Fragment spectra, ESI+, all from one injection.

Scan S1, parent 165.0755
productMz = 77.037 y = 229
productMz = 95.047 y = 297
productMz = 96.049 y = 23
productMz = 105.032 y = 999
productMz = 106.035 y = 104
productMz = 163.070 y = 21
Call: Ranked ion formulas (unconfirmed): C7H9N4O+ (score 0.31, explains 74%). tR 6.8 min.

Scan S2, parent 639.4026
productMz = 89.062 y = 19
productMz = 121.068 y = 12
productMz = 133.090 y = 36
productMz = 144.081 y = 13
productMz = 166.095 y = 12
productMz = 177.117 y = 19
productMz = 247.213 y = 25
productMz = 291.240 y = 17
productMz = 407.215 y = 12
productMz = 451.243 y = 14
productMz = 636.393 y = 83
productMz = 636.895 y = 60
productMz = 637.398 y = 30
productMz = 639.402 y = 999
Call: Ion formula probably C33H60NaO10+. This ion alone may not settle the call. tR 6.9 min.

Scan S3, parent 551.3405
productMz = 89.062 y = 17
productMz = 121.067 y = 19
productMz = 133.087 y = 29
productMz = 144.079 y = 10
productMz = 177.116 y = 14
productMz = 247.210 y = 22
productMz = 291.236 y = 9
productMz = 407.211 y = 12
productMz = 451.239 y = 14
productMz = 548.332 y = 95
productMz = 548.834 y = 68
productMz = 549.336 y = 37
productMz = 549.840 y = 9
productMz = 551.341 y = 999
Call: By mass alone: 89.062 C4H9O2+. Possible markers: 89.062 (polyethylene glycol unit). tR 7.0 min.

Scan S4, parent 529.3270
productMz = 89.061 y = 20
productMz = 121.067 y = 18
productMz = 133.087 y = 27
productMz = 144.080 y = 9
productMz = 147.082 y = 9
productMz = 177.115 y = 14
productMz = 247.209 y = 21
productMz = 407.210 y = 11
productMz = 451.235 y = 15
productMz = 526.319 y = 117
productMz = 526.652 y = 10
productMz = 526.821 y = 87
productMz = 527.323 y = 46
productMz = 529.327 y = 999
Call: Ion formula C26H51NaO7P+; adduct and structure open. This ion alone may not settle the call. tR 7.0 min.

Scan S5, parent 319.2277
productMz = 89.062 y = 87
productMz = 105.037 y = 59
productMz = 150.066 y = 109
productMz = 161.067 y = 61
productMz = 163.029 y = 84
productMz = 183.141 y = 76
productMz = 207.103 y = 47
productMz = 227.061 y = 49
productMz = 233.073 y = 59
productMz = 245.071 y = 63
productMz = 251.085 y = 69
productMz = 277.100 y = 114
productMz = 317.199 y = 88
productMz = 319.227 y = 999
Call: Ion formula C18H32NaO3+; adduct and structure open. This ion alone may not settle the call. tR 7.0 min.

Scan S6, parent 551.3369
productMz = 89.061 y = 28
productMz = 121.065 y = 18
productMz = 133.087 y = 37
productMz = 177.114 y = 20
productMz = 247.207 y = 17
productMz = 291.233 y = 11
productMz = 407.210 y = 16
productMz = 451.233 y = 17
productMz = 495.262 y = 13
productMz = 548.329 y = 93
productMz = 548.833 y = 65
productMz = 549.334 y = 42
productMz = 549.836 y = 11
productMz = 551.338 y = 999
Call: By mass alone: 89.061 C4H9O2+. Possible markers: 89.061 (polyethylene glycol unit). tR 7.0 min.

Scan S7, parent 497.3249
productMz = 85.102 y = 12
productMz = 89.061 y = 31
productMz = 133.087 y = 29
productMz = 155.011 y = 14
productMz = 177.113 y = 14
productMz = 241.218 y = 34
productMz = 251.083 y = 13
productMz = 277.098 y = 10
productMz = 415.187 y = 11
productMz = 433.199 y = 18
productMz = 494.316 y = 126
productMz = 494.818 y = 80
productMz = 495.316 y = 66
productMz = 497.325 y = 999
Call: By mass alone: 89.061 C4H9O2+, 85.102 C6H13+. Possible markers: 89.061 (polyethylene glycol unit). tR 7.1 min.

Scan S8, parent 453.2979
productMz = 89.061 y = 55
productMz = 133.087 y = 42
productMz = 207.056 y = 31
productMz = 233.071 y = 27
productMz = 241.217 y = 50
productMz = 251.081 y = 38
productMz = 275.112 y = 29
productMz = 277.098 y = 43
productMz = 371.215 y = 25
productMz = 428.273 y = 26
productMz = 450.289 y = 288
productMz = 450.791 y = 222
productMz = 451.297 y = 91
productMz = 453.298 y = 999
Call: Ion formula probably C27H42NaO4+. This ion alone may not settle the call. tR 7.1 min.

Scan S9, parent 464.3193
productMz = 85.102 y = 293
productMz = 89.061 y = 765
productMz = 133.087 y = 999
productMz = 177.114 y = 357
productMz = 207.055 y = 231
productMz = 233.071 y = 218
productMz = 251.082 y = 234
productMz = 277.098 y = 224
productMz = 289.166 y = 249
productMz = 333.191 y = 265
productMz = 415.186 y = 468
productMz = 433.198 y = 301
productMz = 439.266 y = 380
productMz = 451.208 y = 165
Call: By mass alone: 89.061 C4H9O2+, 85.102 C6H13+. Possible markers: 89.061 (polyethylene glycol unit). tR 7.2 min.

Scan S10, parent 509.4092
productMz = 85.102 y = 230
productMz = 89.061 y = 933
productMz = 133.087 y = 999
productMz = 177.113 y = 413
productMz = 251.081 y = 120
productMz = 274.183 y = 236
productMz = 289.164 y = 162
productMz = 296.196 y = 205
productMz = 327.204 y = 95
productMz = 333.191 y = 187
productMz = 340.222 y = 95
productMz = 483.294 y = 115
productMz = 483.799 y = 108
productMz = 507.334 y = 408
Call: Ion formula probably C27H57O8+. tR 7.3 min.
Chance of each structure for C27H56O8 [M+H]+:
  CCCCCCCCCCCCCOCCOCCOCCOCCOCCOCCOCCO (21%)
  CC(C)CCCCCCCCCCOCCOCCOCCOCCOCCOCCOCCO (4%)
  none of these (75%)
Assigned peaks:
  85.102: C6H13+
  327.204: C14H31O8+

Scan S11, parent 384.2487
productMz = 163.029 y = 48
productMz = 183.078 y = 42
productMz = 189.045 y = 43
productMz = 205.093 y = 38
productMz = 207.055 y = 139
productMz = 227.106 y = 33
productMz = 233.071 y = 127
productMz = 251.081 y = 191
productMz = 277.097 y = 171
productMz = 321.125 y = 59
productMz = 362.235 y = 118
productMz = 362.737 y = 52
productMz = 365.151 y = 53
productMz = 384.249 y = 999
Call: Probably not a sample metabolite as such: calcium adduct ion, CaC16H39N3O3Na+. tR 7.3 min.

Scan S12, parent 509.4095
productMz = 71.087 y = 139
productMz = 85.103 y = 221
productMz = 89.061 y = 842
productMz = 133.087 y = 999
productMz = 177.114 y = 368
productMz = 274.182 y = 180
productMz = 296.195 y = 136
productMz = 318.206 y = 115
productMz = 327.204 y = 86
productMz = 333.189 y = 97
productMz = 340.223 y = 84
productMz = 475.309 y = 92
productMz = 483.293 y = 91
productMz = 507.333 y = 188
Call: By mass alone: 89.061 C4H9O2+, 85.103 C6H13+, 71.087 C5H11+. Possible markers: 89.061 (polyethylene glycol unit). tR 7.3 min.

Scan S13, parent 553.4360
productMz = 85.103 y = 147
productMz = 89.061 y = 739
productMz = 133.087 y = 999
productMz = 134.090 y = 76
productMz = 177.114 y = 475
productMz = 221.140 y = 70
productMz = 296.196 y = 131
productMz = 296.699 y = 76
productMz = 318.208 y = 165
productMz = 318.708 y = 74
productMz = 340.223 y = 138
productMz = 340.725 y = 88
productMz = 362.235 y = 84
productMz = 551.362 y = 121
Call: By mass alone: 89.061 C4H9O2+, 85.103 C6H13+. Possible markers: 89.061 (polyethylene glycol unit). tR 7.3 min.

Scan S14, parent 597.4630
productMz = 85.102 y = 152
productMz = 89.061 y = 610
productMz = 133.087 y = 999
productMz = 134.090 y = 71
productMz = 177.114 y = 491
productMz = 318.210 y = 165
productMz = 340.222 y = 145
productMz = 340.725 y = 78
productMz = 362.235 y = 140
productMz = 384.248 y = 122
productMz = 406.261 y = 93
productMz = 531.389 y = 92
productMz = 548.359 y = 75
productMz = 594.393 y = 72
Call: Ion formula probably C31H65O10+. The call may need more than this one scan. tR 7.3 min.
Chance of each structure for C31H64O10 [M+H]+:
  CCCCOC(C)COC(C)COC(C)COC(C)COC(C)COC(C)COC(C)COC(C)COC(C)CO (9%)
  CCCCOCC(C)OCC(C)OCC(C)OCC(C)OCC(C)OCC(C)OCC(C)OCC(C)OCC(C)O (8%)
  none of these (83%)
Assigned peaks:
  85.102: C6H13+
  89.061: C4H9O2+
  133.087: C6H13O3+
  177.114: C8H17O4+
  531.389: C29H55O8+ loss of C2H10O2

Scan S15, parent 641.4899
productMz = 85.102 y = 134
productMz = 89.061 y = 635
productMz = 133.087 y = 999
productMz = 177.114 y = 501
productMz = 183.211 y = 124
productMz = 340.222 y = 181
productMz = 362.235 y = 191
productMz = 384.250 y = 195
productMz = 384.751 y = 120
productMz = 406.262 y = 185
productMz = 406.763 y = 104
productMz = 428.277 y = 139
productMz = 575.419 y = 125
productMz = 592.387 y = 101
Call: Ion formula probably C33H69O11+. This ion alone may not settle the call. tR 7.4 min.
Assigned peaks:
  85.102: C6H13+
  89.061: C4H9O2+
  133.087: C6H13O3+
  177.114: C8H17O4+
  183.211: C13H27+
  575.419: C31H59O9+ loss of C2H10O2

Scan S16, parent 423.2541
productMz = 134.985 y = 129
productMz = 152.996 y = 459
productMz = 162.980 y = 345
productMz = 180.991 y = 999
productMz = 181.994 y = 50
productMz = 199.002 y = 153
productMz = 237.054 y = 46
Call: C20H40O7P+; most likely C20H39O7P as [M+H]+. No structure assigned. A better scan would help confirm this. tR 7.4 min.
Chance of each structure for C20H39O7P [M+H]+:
  dibutyl 2-dibutoxyphosphorylbutanedioate, CCCCOC(=O)CC(C(=O)OCCCC)P(=O)(OCCCC)OCCCC (45%)
  none of these (55%)
Assigned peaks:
  134.985: C3H4O4P+
  152.996: C3H6O5P+
  162.980: C4H4O5P+
  180.991: C4H6O6P+
  237.054: C8H14O6P+

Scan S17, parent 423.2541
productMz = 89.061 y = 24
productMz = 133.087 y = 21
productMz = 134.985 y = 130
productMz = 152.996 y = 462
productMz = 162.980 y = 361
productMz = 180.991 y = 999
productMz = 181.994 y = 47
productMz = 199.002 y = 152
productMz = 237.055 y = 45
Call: [M+H]+ of C20H39O7P; best candidate, uncertain: dibutyl 2-dibutoxyphosphorylbutanedioate, CCCCOC(=O)CC(C(=O)OCCCC)P(=O)(OCCCC)OCCCC. A better scan would help confirm this. tR 7.4 min.
Chance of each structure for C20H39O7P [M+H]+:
  dibutyl 2-dibutoxyphosphorylbutanedioate, CCCCOC(=O)CC(C(=O)OCCCC)P(=O)(OCCCC)OCCCC (52%)
  none of these (48%)
Assigned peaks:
  134.985: C3H4O4P+
  152.996: C3H6O5P+
  162.980: C4H4O5P+
  180.991: C4H6O6P+
  237.055: C8H14O6P+

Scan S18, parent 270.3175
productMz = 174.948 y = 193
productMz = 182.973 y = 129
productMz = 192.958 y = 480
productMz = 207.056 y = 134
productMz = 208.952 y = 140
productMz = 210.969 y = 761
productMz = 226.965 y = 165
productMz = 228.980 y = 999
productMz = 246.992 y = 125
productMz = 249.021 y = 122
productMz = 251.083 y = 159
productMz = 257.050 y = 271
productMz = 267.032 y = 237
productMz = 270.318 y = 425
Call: Ion formula probably C18H40N+. A better scan would help confirm this. Much of the strong signal is not assigned to this ion. tR 7.5 min.

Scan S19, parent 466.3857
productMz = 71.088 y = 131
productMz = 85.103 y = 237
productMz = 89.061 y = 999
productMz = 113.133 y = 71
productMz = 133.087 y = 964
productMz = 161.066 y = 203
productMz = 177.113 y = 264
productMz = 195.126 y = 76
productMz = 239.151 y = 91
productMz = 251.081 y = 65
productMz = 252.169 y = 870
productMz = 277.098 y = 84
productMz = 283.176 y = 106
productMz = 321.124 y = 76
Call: By mass alone: 113.133 C8H17+, 89.061 C4H9O2+, 85.103 C6H13+. Possible markers: 89.061 (polyethylene glycol unit). tR 7.5 min.

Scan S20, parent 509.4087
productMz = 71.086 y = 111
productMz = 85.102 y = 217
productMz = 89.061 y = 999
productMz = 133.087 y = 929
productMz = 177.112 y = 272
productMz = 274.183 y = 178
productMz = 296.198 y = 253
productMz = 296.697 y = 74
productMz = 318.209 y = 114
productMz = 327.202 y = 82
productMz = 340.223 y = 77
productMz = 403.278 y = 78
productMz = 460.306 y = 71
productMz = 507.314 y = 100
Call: C27H57O8+; most likely C27H56O8 as [M+H]+. No structure assigned. Likely class: Organooxygen compounds. tR 7.5 min.
Chance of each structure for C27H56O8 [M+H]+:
  CCCCCCCCCCCCCOCCOCCOCCOCCOCCOCCOCCO (14%)
  CC(C)CCCCCCCCCCOCCOCCOCCOCCOCCOCCOCCO (8%)
  none of these (78%)
Assigned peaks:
  71.086: C5H11+
  85.102: C6H13+
  327.202: C14H31O8+

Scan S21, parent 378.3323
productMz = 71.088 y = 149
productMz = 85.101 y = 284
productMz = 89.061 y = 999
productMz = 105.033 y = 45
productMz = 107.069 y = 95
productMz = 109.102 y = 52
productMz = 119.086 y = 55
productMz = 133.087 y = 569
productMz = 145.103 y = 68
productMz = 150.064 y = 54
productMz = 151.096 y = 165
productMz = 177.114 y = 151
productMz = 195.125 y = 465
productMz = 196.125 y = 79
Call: By mass alone: 107.069 C4H11O3+, 89.061 C4H9O2+, 85.101 C6H13+. Possible markers: 89.061 (polyethylene glycol unit). tR 7.5 min.

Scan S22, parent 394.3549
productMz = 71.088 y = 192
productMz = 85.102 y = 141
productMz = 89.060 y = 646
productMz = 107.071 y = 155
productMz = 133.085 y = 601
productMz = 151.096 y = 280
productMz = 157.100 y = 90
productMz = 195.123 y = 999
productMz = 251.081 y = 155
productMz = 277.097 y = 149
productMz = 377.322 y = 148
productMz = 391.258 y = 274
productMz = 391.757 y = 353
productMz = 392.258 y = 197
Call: [M+NH4]+ of C21H44O5; a weak lead is 2-[2-[2-(2-tridecoxyethoxy)ethoxy]ethoxy]ethanol, CCCCCCCCCCCCCOCCOCCOCCOCCO or something close to it. Likely class: Organooxygen compounds. A better scan would help confirm this. tR 7.7 min.
Chance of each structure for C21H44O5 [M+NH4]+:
  2-[2-[2-(2-tridecoxyethoxy)ethoxy]ethoxy]ethanol, CCCCCCCCCCCCCOCCOCCOCCOCCO (58%)
  none of these (42%)
Assigned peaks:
  85.102: C6H13+
  107.071: C4H11O3+
  151.096: C6H15O4+
  195.123: C8H19O5+
  377.322: C21H45O5+ loss of NH3

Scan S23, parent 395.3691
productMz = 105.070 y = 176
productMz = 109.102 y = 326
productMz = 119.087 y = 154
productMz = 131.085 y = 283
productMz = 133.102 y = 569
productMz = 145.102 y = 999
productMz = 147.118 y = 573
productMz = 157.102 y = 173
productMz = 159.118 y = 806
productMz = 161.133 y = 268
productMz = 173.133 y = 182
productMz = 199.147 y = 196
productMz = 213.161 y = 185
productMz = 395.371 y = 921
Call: C29H47+; most likely C29H50O2 as [M+H-2H2O]+. No structure assigned. Likely class: Steroids and steroid derivatives. tR 7.8 min.
Assigned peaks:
  105.070: C8H9+
  109.102: C8H13+
  119.087: C9H11+
  131.085: C10H11+
  133.102: C10H13+
  145.102: C11H13+
  147.118: C11H15+
  157.102: C12H13+
  159.118: C12H15+
  161.133: C12H17+
  173.133: C13H17+
  199.147: C15H19+
  395.371: C29H47+ (precursor)

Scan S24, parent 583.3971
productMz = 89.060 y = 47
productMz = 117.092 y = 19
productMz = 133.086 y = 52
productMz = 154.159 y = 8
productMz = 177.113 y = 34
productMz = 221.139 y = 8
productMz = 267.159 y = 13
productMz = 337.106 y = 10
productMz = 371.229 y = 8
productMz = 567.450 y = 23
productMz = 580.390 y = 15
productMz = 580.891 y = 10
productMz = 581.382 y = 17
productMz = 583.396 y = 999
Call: By mass alone: 154.159 C10H20N+, 89.060 C4H9O2+. Possible markers: 89.060 (polyethylene glycol unit). tR 8.1 min.

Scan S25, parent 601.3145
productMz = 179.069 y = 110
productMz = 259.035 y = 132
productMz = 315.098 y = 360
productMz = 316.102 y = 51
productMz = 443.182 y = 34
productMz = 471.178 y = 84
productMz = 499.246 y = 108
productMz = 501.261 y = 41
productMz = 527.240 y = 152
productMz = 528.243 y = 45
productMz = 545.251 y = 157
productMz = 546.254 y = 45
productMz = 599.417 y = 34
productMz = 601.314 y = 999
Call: C28H51NaO10P+; most likely C28H51O10P as [M+Na]+. No structure assigned. A better scan would help confirm this. tR 8.2 min.
Assigned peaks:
  443.182: C19H33NaO8P+
  471.178: C20H33NaO9P+
  527.240: C24H41NaO9P+ loss of C4H10O
  545.251: C24H43NaO10P+ loss of C4H8
  601.314: C28H51NaO10P+ (precursor)

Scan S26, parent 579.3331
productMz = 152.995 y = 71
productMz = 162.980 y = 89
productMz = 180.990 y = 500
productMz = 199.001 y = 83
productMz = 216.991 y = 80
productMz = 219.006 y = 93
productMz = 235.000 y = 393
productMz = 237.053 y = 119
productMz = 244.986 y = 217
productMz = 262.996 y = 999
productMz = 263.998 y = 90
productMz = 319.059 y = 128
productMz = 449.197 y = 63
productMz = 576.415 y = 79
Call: Ion formula probably C28H52O10P+. This ion alone may not settle the call. tR 8.2 min.
Assigned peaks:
  152.995: C3H6O5P+
  162.980: C4H4O5P+
  180.990: C4H6O6P+
  216.991: C7H6O6P+
  244.986: C8H6O7P+
  449.197: C20H34O9P+

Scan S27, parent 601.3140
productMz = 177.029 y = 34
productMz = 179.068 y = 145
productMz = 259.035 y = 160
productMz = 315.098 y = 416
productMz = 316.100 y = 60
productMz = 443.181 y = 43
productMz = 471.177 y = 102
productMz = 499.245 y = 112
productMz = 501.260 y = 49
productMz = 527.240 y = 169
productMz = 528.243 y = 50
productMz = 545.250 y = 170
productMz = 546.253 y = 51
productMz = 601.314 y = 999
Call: C28H51NaO10P+; most likely C28H51O10P as [M+Na]+. No structure assigned. A better scan would help confirm this. tR 8.2 min.
Assigned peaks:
  177.029: C4H11NaO4P+
  179.068: C8H12NaO3+
  443.181: C19H33NaO8P+
  471.177: C20H33NaO9P+
  527.240: C24H41NaO9P+ loss of C4H10O
  545.250: C24H43NaO10P+ loss of C4H8
  601.314: C28H51NaO10P+ (precursor)

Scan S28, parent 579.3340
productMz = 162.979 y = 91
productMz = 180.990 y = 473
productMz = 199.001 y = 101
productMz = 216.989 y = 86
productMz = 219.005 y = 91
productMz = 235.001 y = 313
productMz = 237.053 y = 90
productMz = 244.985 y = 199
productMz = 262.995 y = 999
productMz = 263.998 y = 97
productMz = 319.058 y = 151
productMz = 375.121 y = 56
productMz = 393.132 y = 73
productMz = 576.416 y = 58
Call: Ion formula probably C28H52O10P+. This ion alone may not settle the call. tR 8.2 min.
Assigned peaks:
  162.979: C4H4O5P+
  180.990: C4H6O6P+
  216.989: C7H6O6P+
  219.005: C7H8O6P+
  244.985: C8H6O7P+
  393.132: C16H26O9P+

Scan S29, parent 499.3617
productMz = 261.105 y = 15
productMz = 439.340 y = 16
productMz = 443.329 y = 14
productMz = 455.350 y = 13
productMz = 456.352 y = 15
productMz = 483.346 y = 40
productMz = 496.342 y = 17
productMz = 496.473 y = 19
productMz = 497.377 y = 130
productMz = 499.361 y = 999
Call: Losses from the precursor: HNCO to 456.352, C2H4O2 to 439.340. tR 8.4 min.

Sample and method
Organism: Homo sapiens
Instrument: impact
Material: Urine
Method: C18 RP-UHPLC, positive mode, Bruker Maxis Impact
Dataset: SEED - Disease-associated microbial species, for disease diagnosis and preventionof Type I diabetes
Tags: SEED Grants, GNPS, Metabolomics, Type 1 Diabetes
